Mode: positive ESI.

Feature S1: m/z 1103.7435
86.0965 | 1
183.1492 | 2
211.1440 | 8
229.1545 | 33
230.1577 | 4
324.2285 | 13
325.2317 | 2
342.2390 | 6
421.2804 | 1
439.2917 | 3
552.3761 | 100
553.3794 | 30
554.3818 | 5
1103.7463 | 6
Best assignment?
Ion formula C56H99N10O12+; adduct and structure open. Much of the strong signal is not assigned to this ion. Elutes at 6.1 min.

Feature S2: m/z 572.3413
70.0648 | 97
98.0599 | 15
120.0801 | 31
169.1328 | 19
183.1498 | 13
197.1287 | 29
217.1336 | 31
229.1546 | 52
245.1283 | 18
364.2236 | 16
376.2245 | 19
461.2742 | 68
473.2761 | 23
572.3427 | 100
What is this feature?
[M+H]+ of C30H45N5O6; a weak lead is CC(C)CC(NC(=O)C(Cc1ccccc1)NC(=O)C1CCCN1C(=O)C1CCCN1C(=O)C(N)C(C)C)C(=O)O or something close to it. (p = 0.51). Elutes at 6.1 min.
Annotated peaks: 572.3427 = C30H46N5O6+ precursor; 473.2761 = C25H37N4O5+ (C5H9NO lost); 245.1283 = C14H17N2O2+; 217.1336 = C13H17N2O+; 197.1287 = C10H17N2O2+; 169.1328 = C9H17N2O+; 98.0599 = C5H8NO+; 70.0648 = C4H8N+
Chance of each structure for C30H45N5O6 [M+H]+: CC(C)CC(NC(=O)C(Cc1ccccc1)NC(=O)C1CCCN1C(=O)C1CCCN1C(=O)C(N)C(C)C)C(=O)O, p=0.07; CC(C)CC(NC(=O)C1CCCN1C(=O)C(Cc1ccccc1)NC(=O)C1CCCN1C(=O)C(N)C(C)C)C(=O)O (in silico), p=0.03; none of these, p=0.90

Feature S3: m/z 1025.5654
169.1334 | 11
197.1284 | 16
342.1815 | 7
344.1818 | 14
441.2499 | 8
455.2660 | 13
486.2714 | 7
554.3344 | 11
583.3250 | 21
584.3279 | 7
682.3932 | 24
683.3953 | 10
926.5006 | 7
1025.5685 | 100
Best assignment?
Ion formula probably C50H77N10O13+. (p = 0.52). Elutes at 6.0 min.
Annotated peaks: 1025.5685 = C50H77N10O13+ precursor; 197.1284 = C10H17N2O2+; 169.1334 = C9H17N2O+

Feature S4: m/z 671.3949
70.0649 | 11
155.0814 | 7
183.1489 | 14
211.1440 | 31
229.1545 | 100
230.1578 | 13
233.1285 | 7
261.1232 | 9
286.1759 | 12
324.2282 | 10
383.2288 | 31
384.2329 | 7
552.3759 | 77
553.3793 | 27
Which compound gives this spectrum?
Small ions: 70.0649 C4H8N+. Elutes at 6.1 min.

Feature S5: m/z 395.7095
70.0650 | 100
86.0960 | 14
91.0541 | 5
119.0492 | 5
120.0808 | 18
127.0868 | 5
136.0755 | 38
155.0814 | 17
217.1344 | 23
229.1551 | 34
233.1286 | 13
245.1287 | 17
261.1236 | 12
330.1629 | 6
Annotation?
Small ions: 86.0960 C5H12N+, 70.0650 C4H8N+. Often a marker: 70.0650 (proline immonium); isomers are possible. Elutes at 6.0 min.

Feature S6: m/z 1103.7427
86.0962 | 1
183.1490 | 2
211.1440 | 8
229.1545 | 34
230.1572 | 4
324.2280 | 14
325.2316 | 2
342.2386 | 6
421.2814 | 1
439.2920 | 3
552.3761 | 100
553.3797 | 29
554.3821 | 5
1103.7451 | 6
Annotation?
Ion formula C56H99N10O12+; adduct and structure open. Much of the strong signal is not assigned to this ion. Elutes at 6.1 min.

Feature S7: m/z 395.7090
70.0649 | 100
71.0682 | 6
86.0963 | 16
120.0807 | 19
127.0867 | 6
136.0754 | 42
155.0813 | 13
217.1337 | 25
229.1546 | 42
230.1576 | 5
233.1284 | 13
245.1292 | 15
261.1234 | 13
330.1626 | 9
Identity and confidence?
Small ions: 86.0963 C5H12N+, 70.0649 C4H8N+. Often a marker: 86.0963 (leucine or isoleucine immonium), 70.0649 (proline immonium); isomers are possible. Elutes at 6.1 min.

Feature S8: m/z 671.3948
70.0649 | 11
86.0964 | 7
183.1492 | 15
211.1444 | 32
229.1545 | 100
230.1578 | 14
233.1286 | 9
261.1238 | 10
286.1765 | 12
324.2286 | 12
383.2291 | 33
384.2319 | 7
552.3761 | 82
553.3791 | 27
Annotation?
Small ions: 86.0964 C5H12N+, 70.0649 C4H8N+. Elutes at 6.0 min.

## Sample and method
Species: Burkholderia
Instrument: impact
Medium: LB
Time: 48 h
Strain: Burkholderia thailandensis E264
Extract: solid-phase extraction
Project: Burkholderia trimethoprim LB
Tags: Burkholderia, Trimethoprim
